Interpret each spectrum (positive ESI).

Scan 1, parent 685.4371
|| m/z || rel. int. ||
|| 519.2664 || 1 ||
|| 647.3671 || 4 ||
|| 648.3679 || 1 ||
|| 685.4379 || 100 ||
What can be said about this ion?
Best ion formula, uncertain: C42H63NaO4P+. This ion alone may not settle the call. Elutes at 7.7 min.

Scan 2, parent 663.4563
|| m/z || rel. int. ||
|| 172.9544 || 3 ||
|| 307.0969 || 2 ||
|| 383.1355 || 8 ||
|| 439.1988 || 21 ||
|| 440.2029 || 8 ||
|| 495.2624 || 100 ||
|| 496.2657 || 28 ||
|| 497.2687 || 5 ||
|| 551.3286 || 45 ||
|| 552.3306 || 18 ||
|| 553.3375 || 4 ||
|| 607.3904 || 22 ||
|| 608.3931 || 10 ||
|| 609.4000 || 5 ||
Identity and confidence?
The ion is C42H64O4P+. This scan alone may not settle the call. Elutes at 8.4 min.

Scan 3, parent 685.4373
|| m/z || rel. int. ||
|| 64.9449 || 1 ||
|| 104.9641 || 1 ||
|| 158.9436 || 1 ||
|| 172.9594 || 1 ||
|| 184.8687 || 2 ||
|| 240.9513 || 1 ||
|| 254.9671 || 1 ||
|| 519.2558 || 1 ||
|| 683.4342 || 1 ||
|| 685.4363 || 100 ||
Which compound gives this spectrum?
The ion is C42H63NaO4P+. This ion alone may not settle the call. Elutes at 7.1 min.

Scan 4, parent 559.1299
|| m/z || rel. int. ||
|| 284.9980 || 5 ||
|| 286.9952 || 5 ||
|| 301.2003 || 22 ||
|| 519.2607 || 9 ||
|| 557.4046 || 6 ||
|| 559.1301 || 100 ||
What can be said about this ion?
Best ion formula, uncertain: C26H25ClN6NaO3S+. This scan alone may not settle the call. Elutes at 6.2 min.

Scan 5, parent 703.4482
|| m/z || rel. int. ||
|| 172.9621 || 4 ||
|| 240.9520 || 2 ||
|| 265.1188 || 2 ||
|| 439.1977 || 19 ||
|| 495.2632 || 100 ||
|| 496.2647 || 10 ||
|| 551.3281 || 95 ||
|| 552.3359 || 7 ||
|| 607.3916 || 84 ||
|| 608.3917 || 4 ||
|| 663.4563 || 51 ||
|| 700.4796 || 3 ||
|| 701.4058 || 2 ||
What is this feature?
Best ion formula, uncertain: C42H65NaO5P+. Estimated probability 0.87. Elutes at 8.5 min.
Fragment ions: 607.3916 = C38H56O4P+ (loss of C4H9NaO); 551.3281 = C34H48O4P+; 495.2632 = C28H41NaO4P+

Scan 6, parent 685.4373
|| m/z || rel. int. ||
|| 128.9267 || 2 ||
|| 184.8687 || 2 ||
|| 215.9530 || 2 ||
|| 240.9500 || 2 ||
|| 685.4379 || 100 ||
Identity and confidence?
Best ion formula, uncertain: C42H63NaO4P+. This scan alone may not settle the call. Elutes at 6.5 min.

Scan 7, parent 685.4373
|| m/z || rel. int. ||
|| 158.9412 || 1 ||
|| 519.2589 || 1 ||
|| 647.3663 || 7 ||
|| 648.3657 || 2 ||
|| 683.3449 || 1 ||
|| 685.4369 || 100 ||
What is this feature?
Best ion formula, uncertain: C42H63NaO4P+. This ion alone may not settle the call. Elutes at 7.8 min.

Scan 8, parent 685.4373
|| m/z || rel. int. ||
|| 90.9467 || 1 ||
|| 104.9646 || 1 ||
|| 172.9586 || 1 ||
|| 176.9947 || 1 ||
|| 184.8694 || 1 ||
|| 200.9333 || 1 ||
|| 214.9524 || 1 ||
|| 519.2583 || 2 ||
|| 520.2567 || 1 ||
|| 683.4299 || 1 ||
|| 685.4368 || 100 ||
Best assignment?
Best ion formula, uncertain: C37H67O7P2+. This scan alone may not settle the call. Elutes at 7.2 min.

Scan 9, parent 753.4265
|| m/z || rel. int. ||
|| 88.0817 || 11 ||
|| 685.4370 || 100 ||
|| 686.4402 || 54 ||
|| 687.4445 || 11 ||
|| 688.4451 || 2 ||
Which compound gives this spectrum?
Candidate ion formulas, none certain: C40H67O9P2+, score 0.11. Elutes at 8.3 min.

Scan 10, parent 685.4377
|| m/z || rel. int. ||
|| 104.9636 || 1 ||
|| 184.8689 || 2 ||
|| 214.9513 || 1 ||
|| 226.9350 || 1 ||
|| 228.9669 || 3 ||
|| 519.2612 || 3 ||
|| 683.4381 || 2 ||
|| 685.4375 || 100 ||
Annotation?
Best ion formula, uncertain: C42H63NaO4P+. This scan alone may not settle the call. Elutes at 6.7 min.

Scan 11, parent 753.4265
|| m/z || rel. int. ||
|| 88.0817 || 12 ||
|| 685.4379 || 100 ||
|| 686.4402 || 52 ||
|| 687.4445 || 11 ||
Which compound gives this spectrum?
Candidate ion formulas, none certain: C40H67O9P2+, score 0.14. Elutes at 8.3 min.

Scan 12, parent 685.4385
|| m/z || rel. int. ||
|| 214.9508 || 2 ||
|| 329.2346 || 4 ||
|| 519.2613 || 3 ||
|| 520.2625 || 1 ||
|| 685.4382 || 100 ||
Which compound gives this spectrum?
Best ion formula, uncertain: C42H63NaO4P+. This scan alone may not settle the call. Elutes at 6.6 min.

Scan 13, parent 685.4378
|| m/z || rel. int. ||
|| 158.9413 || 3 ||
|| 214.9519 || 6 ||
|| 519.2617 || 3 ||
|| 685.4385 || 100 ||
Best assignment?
Best ion formula, uncertain: C42H63NaO4P+. This scan alone may not settle the call. Elutes at 6.5 min.

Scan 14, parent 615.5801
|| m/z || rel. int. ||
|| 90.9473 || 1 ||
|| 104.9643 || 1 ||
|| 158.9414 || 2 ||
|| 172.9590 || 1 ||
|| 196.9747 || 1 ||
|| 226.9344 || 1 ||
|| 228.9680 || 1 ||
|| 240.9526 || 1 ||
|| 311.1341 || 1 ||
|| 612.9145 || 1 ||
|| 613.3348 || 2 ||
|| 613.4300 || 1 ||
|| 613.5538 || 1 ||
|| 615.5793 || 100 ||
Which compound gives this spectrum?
Likely inorganic or metal-containing ion. Estimated probability 0.80. Elutes at 9.0 min.

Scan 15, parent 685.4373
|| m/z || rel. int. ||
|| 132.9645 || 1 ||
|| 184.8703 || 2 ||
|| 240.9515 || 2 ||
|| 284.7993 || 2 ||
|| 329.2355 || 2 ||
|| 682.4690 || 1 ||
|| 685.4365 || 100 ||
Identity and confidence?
Best ion formula, uncertain: C42H63NaO4P+. This scan alone may not settle the call. Elutes at 6.7 min.

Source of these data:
Instrument: impact HD
Study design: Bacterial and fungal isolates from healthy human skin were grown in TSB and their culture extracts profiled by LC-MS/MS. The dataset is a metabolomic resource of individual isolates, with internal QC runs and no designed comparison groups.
Run type: pooled QC
Dataset: Human Skin Microbiome Isolates
Accession: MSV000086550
